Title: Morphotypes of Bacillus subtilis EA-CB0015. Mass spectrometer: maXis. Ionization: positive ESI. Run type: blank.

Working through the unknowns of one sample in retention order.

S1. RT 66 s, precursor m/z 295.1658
(110.072, 13)
(117.061, 5)
(119.057, 3)
(120.081, 11) <C8H10N+>
(121.090, 4)
(123.011, 4)
(123.044, 14) <C7H7O2+>
(132.066, 3)
(136.063, 100)
(137.066, 3)
(140.075, 5)
(140.123, 3)
(146.015, 3)
(154.060, 5)
(156.076, 5)
(158.094, 3)
(163.038, 3)
(163.057, 4)
(166.090, 16)
(171.116, 3)
(172.009, 3)
(174.966, 3)
(177.031, 3)
(178.084, 4)
(181.098, 4)
(186.091, 7) <C12H12NO+>
(189.068, 3)
(197.131, 4)
(209.095, 4) <C10H13N2O3+ (loss of C5H10O)>
(214.117, 3)
(226.017, 3)
(226.123, 5)
(244.171, 4)
(247.112, 4)
(265.035, 4)
(285.883, 3)
Call: Best ion formula, uncertain: C15H23N2O4+. The call may need more than this one scan.

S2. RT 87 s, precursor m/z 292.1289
(110.071, 10) <C5H8N3+>
(114.052, 5)
(115.050, 5) <C4H7N2O2+>
(117.072, 11)
(119.049, 7) <C8H7O+>
(120.081, 27) <C8H10N+>
(123.961, 5)
(130.066, 16) <C9H8N+>
(132.084, 23)
(136.077, 33) <C8H10NO+>
(137.078, 7)
(139.098, 5)
(143.087, 7) <C11H11+>
(144.080, 21) <C10H10N+>
(146.062, 54)
(147.125, 7)
(158.081, 6) <C7H12NO3+>
(159.096, 12)
(163.082, 7)
(166.090, 12)
(169.078, 6)
(170.061, 13) <C11H8NO+>
(175.056, 6)
(179.120, 6) <C10H15N2O+>
(181.092, 9)
(186.084, 7)
(188.071, 100) <C11H10NO2+>
(189.067, 20) <C10H9N2O2+>
(201.102, 9) <C12H13N2O+ (loss of C2H5NO3)>
(205.099, 21) <C11H13N2O2+ (loss of C3H5NO2)>
(207.024, 7)
(230.074, 6)
(235.094, 7)
(246.135, 11)
(256.102, 6)
(278.052, 7)
Call: [M+H]+ of C14H17N3O4; a weak lead is NC(CO)C(=O)NC(Cc1c[nH]c2ccccc12)C(=O)O or something close to it. Likely class: Carboxylic acids and derivatives.
Structure candidates for C14H17N3O4 [M+H]+, most likely first: NC(CO)C(=O)NC(Cc1c[nH]c2ccccc12)C(=O)O: 65% | NC(COC(=O)C(N)Cc1c[nH]c2ccccc12)C(=O)O: 7% | not listed: 28%

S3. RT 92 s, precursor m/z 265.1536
(103.048, 6)
(110.077, 13)
(120.050, 6)
(120.082, 100) <C8H10N+>
(121.066, 6) <C8H9O+>
(121.087, 11)
(133.084, 5)
(136.078, 5)
(136.928, 5)
(138.118, 6)
(143.119, 5) <C7H15N2O+>
(146.058, 9)
(146.084, 10)
(148.059, 5)
(148.085, 5)
(149.114, 6)
(152.106, 11)
(158.012, 5)
(160.094, 10)
(164.024, 6)
(166.082, 7)
(170.060, 8) <C11H8NO+ (loss of C3H13NO2)>
(172.062, 7)
(173.967, 5)
(176.076, 6)
(186.043, 6)
(188.057, 6)
(189.075, 12)
(190.074, 9)
(191.993, 5)
(203.997, 8)
(204.079, 5)
(205.046, 5)
(210.132, 8)
(241.116, 7)
(257.955, 5)
Call: Best ion formula, uncertain: C14H21N2O3+. Likely class: Carboxylic acids and derivatives.

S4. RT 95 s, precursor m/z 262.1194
(98.060, 7) <C5H8NO+>
(103.054, 15) <C8H7+>
(114.060, 6)
(118.067, 4)
(120.083, 26)
(129.111, 5)
(130.068, 11)
(132.083, 19)
(134.072, 5) <C7H8N3+>
(136.077, 6) <C8H10NO+>
(138.070, 5)
(139.094, 3)
(140.048, 3)
(142.070, 3)
(144.084, 16)
(145.888, 3)
(146.060, 74) <C9H8NO+>
(147.062, 5)
(156.008, 4)
(156.072, 4)
(159.094, 13) <C10H11N2+>
(161.034, 3)
(170.063, 27)
(171.063, 4)
(171.091, 13) <C11H11N2+ (loss of C2H5NO3)>
(181.076, 3)
(187.091, 4)
(188.070, 100) <C11H10NO2+ (loss of C2H6N2O)>
(189.044, 4)
(189.076, 20)
(198.110, 3)
(199.076, 3)
(209.092, 4)
(216.066, 4) <C12H10NO3+ (loss of CH6N2)>
(230.158, 4)
(241.139, 7)
Call: [M+H]+ of C13H15N3O3; a weak lead is Glycyl-tryptophan, NCC(=O)NC(Cc1c[nH]c2ccccc12)C(=O)O or something close to it. This scan alone may not settle the call.
Structure candidates for C13H15N3O3 [M+H]+, most likely first: Glycyl-tryptophan, NCC(=O)NC(Cc1c[nH]c2ccccc12)C(=O)O: 66% | 3-(1H-indol-3-yl)-2-(methylcarbamoylamino)propanoic acid, CNC(=O)NC(Cc1c[nH]c2ccccc12)C(=O)O: 4% | not listed: 30%

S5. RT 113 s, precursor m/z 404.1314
(97.031, 4)
(98.987, 4)
(110.068, 3)
(115.031, 4)
(127.087, 4)
(128.102, 3)
(130.056, 4)
(130.105, 3)
(136.062, 100) <C5H6N5+>
(137.003, 6)
(137.065, 7)
(138.106, 3)
(140.092, 5)
(142.088, 6) <C7H12NO2+>
(153.040, 5)
(159.089, 4) <C5H11N4O2+>
(167.157, 4)
(173.061, 8) <C11H9O2+>
(186.912, 3)
(213.015, 9)
(229.152, 11)
(230.141, 12)
(244.127, 4)
(268.020, 3)
(274.910, 3)
(289.170, 3)
(327.163, 3)
(369.200, 3)
(397.188, 3)
Call: Likely formula C14H22N5O7P ([M+H]+, ion C14H23N5O7P+). This scan alone may not settle the call.
Structure candidates for C14H22N5O7P [M+H]+, most likely first: B-Factor, CCCCOP(=O)(O)OC1C(CO)OC(n2cnc3c(N)ncnc32)C1O: 25% | CCOP(=O)(OCC)OCC1OC(n2cnc3c(N)ncnc32)C(O)C1O: 7% | CCCCOP(=O)(O)OCC1OC(n2cnc3c(N)ncnc32)C(O)C1O: 3% | not listed: 65%

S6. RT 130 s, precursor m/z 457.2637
(111.075, 4)
(117.105, 5)
(129.103, 5) <C6H13N2O+>
(148.060, 5) <C5H10NO4+>
(155.120, 5)
(177.037, 7)
(182.962, 5)
(183.145, 8)
(185.147, 7)
(185.174, 9)
(186.053, 5)
(187.039, 4) <C11H7O3+>
(189.084, 6)
(191.032, 4) <C5H7N2O6+>
(197.169, 8)
(198.117, 4)
(203.104, 19) <C8H15N2O4+>
(214.089, 5)
(215.087, 6)
(215.137, 9)
(227.099, 4) <C5H15N4O6+>
(229.154, 19) <C11H21N2O3+>
(231.101, 7)
(234.071, 4) <C7H12N3O6+>
(234.992, 8)
(242.039, 4)
(243.182, 4) <C11H23N4O2+>
(245.111, 100) <C5H17N4O7+>
(246.113, 13)
(248.087, 5) <C8H14N3O6+>
(283.108, 5)
(288.113, 7)
(318.993, 5)
(358.195, 6) <C16H28N3O6+ (loss of C5H9NO)>
(369.108, 5)
(373.145, 4)
Call: Likely formula C21H36N4O7 ([M+H]+, ion C21H37N4O7+). This scan alone may not settle the call.

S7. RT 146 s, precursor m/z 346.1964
(98.030, 11)
(113.075, 9)
(116.038, 14)
(118.088, 13) <C5H12NO2+>
(120.085, 11)
(127.090, 19)
(129.102, 9) <C6H13N2O+>
(132.103, 18) <C6H14NO2+>
(141.103, 37) <C7H13N2O+>
(142.085, 12)
(143.116, 9)
(152.072, 34) <C8H10NO2+>
(153.105, 8)
(156.103, 12) <C8H14NO2+>
(166.087, 12) <C9H12NO2+>
(169.079, 8)
(169.098, 28) <C8H13N2O2+>
(173.092, 38) <C7H13N2O3+>
(183.114, 48) <C9H15N2O2+>
(185.107, 11) <C12H13N2+>
(187.071, 10) <C7H11N2O4+>
(187.109, 100) <C8H15N2O3+>
(188.111, 16)
(197.101, 14)
(198.078, 43) <C9H12NO4+>
(200.141, 13) <C9H18N3O2+>
(201.123, 89) <C9H17N2O3+>
(211.109, 14) <C10H15N2O3+>
(212.091, 35) <C10H14NO4+>
(215.104, 38) <C9H15N2O4+>
(228.117, 8)
(229.117, 32) <C10H17N2O4+>
(230.118, 10)
(233.110, 41)
(247.135, 15)
(255.151, 9)
Call: Best ion formula, uncertain: C15H28N3O6+.
Structure candidates for C15H27N3O6 [M+H]+, most likely first: Leu-Asp-Val, CC(C)CC(N)C(=O)NC(CC(=O)O)C(=O)NC(C(=O)O)C(C)C: 20% | Val-Asp-Ile, CCC(C)C(NC(=O)C(CC(=O)O)NC(=O)C(N)C(C)C)C(=O)O: 8% | Ile-Asp-Val, CCC(C)C(N)C(=O)NC(CC(=O)O)C(=O)NC(C(=O)O)C(C)C: 6% | Asp-Leu-Val, CC(C)CC(NC(=O)C(N)CC(=O)O)C(=O)NC(C(=O)O)C(C)C: 4% | not listed: 62%

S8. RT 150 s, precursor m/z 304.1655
(130.065, 4)
(132.081, 8) <C9H10N+>
(144.082, 8) <C10H10N+>
(146.061, 26) <C9H8NO+>
(159.092, 15) <C10H11N2+>
(170.062, 5)
(188.071, 100) <C11H10NO2+>
(189.076, 10)
(205.097, 8) <C11H13N2O2+ (loss of C5H9NO)>
Call: [M+H]+ of C16H21N3O3; a weak lead is Val-trp, CC(C)C(N)C(=O)NC(Cc1c[nH]c2ccccc12)C(=O)O or something close to it. Likely class: Carboxylic acids and derivatives.
Structure candidates for C16H21N3O3 [M+H]+, most likely first: Val-trp, CC(C)C(N)C(=O)NC(Cc1c[nH]c2ccccc12)C(=O)O: 62% | 2-(2-aminopentanoylamino)-3-(1H-indol-3-yl)propanoic acid, CCCC(N)C(=O)NC(Cc1c[nH]c2ccccc12)C(=O)O: 7% | tryptophylvaline, CC(C)C(NC(=O)C(N)Cc1c[nH]c2ccccc12)C(=O)O: 4% | not listed: 27%

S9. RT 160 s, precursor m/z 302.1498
(110.072, 6) <C5H8N3+>
(114.058, 7)
(116.071, 4) <C5H10NO2+>
(118.062, 3)
(120.083, 6)
(129.103, 4) <C6H13N2O+>
(130.066, 21) <C9H8N+>
(131.068, 3)
(132.080, 29) <C9H10N+>
(133.086, 9)
(142.064, 4) <C10H8N+>
(144.084, 12)
(146.062, 4)
(156.080, 3)
(159.093, 100) <C10H11N2+>
(160.096, 14)
(170.061, 18) <C11H8NO+>
(171.070, 5)
(172.078, 10) <C11H10NO+>
(185.075, 5)
(188.071, 3)
(211.089, 11) <C13H11N2O+ (loss of C3H9NO2)>
(212.084, 3)
(214.130, 3)
(239.082, 9) <C14H11N2O2+ (loss of C2H9NO)>
(240.133, 4)
(257.123, 4)
(283.111, 10)
(285.125, 10) <C16H17N2O3+ (loss of NH3)>
Call: [M+H]+ of C16H19N3O3; probably trp-pro, NC(Cc1c[nH]c2ccccc12)C(=O)N1CCCC1C(=O)O or a near isomer. Likely class: Carboxylic acids and derivatives.
Structure candidates for C16H19N3O3 [M+H]+, most likely first: trp-pro, NC(Cc1c[nH]c2ccccc12)C(=O)N1CCCC1C(=O)O: 80% | not listed: 20%

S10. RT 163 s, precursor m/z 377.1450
(110.074, 35)
(120.083, 25)
(129.096, 7)
(136.079, 12)
(156.076, 9) <C6H10N3O2+>
(159.089, 8)
(165.102, 5) <C9H13N2O+>
(166.065, 8) <C12H8N+>
(166.090, 17)
(169.094, 6)
(172.088, 17) <C10H10N3+>
(173.090, 5)
(175.084, 10) <C5H11N4O3+>
(194.093, 8) <C9H12N3O2+>
(200.081, 12) <C11H10N3O+>
(211.086, 7) <C13H11N2O+>
(215.142, 7)
(216.082, 15) <C16H10N+>
(216.112, 6) <C12H14N3O+>
(218.090, 11)
(225.172, 5)
(226.158, 6) <C16H20N+>
(235.113, 11)
(243.034, 6) <C7H7N4O6+>
(243.088, 100)
(244.165, 8)
(246.077, 10) <C13H12NO4+>
(263.109, 6)
(268.178, 5)
(281.118, 8)
(311.113, 5) <C16H15N4O3+ (loss of CH6O3)>
(341.129, 6)
(357.109, 7)
(361.177, 6)
(375.130, 6)
(377.144, 13) <C17H21N4O6+ precursor>
Call: Tentatively Riboflavin, Cc1cc2nc3c(=O)[nH]c(=O)nc-3n(CC(O)C(O)C(O)CO)c2cc1C (C17H20N4O6, [M+H]+). Likely class: Pteridines and derivatives.
Structure candidates for C17H20N4O6 [M+H]+, most likely first: Riboflavin, Cc1cc2nc3c(=O)[nH]c(=O)nc-3n(CC(O)C(O)C(O)CO)c2cc1C: 58% | Cc1ccc2c(nc3c(=O)[nH]c(=O)nc-3n2CC(O)C(O)C(O)CO)c1C: 8% | Cc1cc2nc3[nH]c(=O)n(CC(O)C(O)C(O)CO)c(=O)c3nc2cc1C: 4% | not listed: 30%

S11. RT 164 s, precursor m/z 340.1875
(101.108, 7) <C5H13N2+>
(110.073, 31)
(120.080, 10) <C8H10N+>
(129.100, 29)
(130.085, 9) <C6H12NO2+>
(146.058, 8)
(166.083, 12) <C4H12N3O4+>
(170.131, 8)
(181.049, 8)
(181.098, 100) <C9H13N2O2+>
(182.086, 9)
(183.145, 18)
(193.049, 8) <C10H9O4+>
(199.180, 31) <C11H23N2O+>
(209.095, 58)
(210.098, 15)
(213.082, 8)
(213.993, 9)
(214.145, 8) <C11H20NO3+>
(217.127, 8)
(223.152, 9)
(226.117, 9)
(228.170, 12) <C11H22N3O2+>
(229.154, 13) <C11H21N2O3+>
(230.119, 18) <C14H16NO2+>
(235.100, 10)
(236.131, 7)
(241.152, 9)
(254.135, 8)
(259.128, 8) <C11H19N2O5+ (loss of C5H7N)>
(270.090, 8)
(270.180, 9) <C13H24N3O3+ (loss of C3H2O2)>
(294.146, 9) <C14H20N3O4+ (loss of C2H6O)>
(295.110, 9)
(306.147, 10) <C15H20N3O4+ (loss of CH6O)>
(323.162, 11) <C16H23N2O5+ (loss of NH3)>
Call: Best ion formula, uncertain: C16H26N3O5+.

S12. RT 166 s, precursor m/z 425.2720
(104.055, 11)
(110.074, 11)
(120.082, 22) <C8H10N+>
(126.057, 14) <C6H8NO2+>
(129.101, 31) <C6H13N2O+>
(136.079, 9)
(141.102, 7) <C7H13N2O+>
(146.063, 18)
(155.123, 7)
(169.094, 7)
(169.136, 10)
(181.061, 9) <C8H9N2O3+>
(183.152, 17)
(185.131, 8) <C9H17N2O2+>
(186.101, 9)
(186.131, 9)
(194.120, 7) <C11H16NO2+>
(195.113, 7) <C10H15N2O2+>
(209.086, 10)
(211.146, 13) <C11H19N2O2+>
(213.084, 7)
(213.121, 9) <C5H17N4O5+>
(215.138, 100) <C10H19N2O3+>
(216.143, 9)
(219.021, 7)
(225.127, 7) <C16H17O+>
(228.140, 9) <C15H18NO+>
(229.153, 18)
(230.152, 11)
(237.126, 10) <C12H17N2O3+>
(247.108, 8)
(270.113, 7)
(292.127, 7)
(312.188, 19)
(313.193, 7)
(326.206, 15) <C16H28N3O4+ (loss of C5H9NO)>
Call: Likely formula C21H36N4O5 ([M+H]+, ion C21H37N4O5+). Likely class: Polypeptides. This scan alone may not settle the call.
Structure candidates for C21H36N4O5 [M+H]+, most likely first: CCC(C)C(N)C(=O)N1CCCC1C(=O)N1CCCC1C(=O)NC(C(=O)O)C(C)C (in silico): 7% | CC(C)CC(N)C(=O)N1CCCC1C(=O)N1CCCC1C(=O)NC(C(=O)O)C(C)C (in silico): 4% | not listed: 89%

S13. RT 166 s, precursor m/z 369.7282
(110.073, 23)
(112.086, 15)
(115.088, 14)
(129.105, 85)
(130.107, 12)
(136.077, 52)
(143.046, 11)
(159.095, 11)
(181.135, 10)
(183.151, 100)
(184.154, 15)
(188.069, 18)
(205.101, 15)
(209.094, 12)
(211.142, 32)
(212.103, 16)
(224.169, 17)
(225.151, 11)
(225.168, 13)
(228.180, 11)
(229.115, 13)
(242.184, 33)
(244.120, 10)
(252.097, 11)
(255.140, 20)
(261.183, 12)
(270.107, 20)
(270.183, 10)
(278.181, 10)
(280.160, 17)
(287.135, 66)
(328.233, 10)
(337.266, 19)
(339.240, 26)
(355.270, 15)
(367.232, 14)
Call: Low-mass fragments fit 136.077 C8H10NO+, 115.088 C5H11N2O+. Formula: undetermined. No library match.

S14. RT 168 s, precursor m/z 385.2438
(110.073, 8)
(114.057, 5)
(120.080, 5) <C8H10N+>
(129.103, 17) <C6H13N2O+>
(130.087, 6) <C6H12NO2+>
(136.079, 5)
(143.119, 8) <C7H15N2O+>
(146.062, 6)
(152.141, 5)
(154.058, 5)
(154.157, 6)
(155.082, 21) <C7H11N2O2+>
(157.097, 5) <C7H13N2O2+>
(158.096, 5) <C11H12N+>
(164.104, 5) <C5H14N3O3+>
(172.082, 6)
(175.110, 6)
(183.152, 16)
(185.097, 5) <C13H13O+>
(195.086, 6)
(196.109, 8) <C9H14N3O2+>
(197.103, 7) <C8H13N4O2+>
(205.088, 5) <C12H13O3+>
(215.138, 42) <C10H19N2O3+>
(216.142, 8)
(227.077, 6) <C8H11N4O4+>
(229.156, 100) <C11H21N2O3+>
(230.158, 10)
(256.145, 5) <C15H18N3O+>
(263.111, 6)
(271.127, 5) <C12H19N2O5+>
(284.083, 5)
(318.152, 6)
(321.190, 5)
(325.138, 6)
(330.197, 5)
Call: Likely formula C18H32N4O5 ([M+H]+, ion C18H33N4O5+).

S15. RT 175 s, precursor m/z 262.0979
(117.054, 1)
(120.083, 1)
(144.083, 1)
(152.143, 1)
(155.094, 1)
(156.071, 1)
(157.071, 1)
(162.933, 1)
(166.089, 1)
(170.055, 1)
(171.883, 1)
(178.110, 1)
(178.132, 1)
(190.069, 1)
(191.074, 1)
(194.090, 1)
(197.061, 1)
(206.086, 1)
(207.089, 1)
(209.062, 1)
(210.052, 1)
(216.070, 1)
(217.077, 18) <C15H9N2+ (loss of CH3NO)>
(218.083, 3)
(219.094, 13) <C15H11N2+ (loss of HNCO)>
(220.096, 3)
(221.099, 1)
(222.053, 1)
(234.102, 1) <C15H12N3+ (loss of CO)>
(235.087, 18) <C15H11N2O+ (loss of HCN)>
(236.069, 1)
(236.092, 2)
(244.086, 3) <C16H10N3+ (loss of H2O)>
(245.068, 1)
(245.091, 1)
(262.098, 100) <C16H12N3O+ precursor>
Call: Tentatively 10H-indolo[3,2-b]quinoline-11-carboxamide, NC(=O)c1c2ccccc2nc2c1[nH]c1ccccc12 (C16H11N3O, [M+H]+).
Structure candidates for C16H11N3O [M+H]+, most likely first: 10H-indolo[3,2-b]quinoline-11-carboxamide, NC(=O)c1c2ccccc2nc2c1[nH]c1ccccc12: 51% | not listed: 49%

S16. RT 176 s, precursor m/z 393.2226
(96.063, 6)
(100.118, 6)
(114.092, 100) <C6H12NO+>
(120.083, 18)
(124.046, 6)
(128.110, 90)
(129.109, 12)
(136.077, 9) <C8H10NO+>
(143.119, 6) <C7H15N2O+>
(150.092, 17) <C9H12NO+>
(153.101, 7)
(156.067, 15) <C7H10NO3+>
(160.099, 10)
(165.111, 6)
(169.127, 6)
(175.091, 7)
(181.170, 7) <C11H21N2+>
(183.112, 6) <C9H15N2O2+>
(185.169, 7)
(193.094, 7)
(198.116, 7)
(212.096, 6)
(212.127, 12) <C11H18NO3+>
(216.121, 47)
(221.089, 9)
(227.177, 27) <C12H23N2O2+>
(228.104, 6)
(228.174, 6) <C16H22N+>
(230.139, 28) <C11H20NO4+>
(231.172, 15) <C11H23N2O3+>
(246.075, 9)
(248.149, 7) <C11H22NO5+>
(263.104, 6)
(273.180, 36) <C13H25N2O4+>
(309.177, 11)
(375.214, 8) <C17H31N2O7+ (loss of H2O)>
Call: Best ion formula, uncertain: C17H33N2O8+.
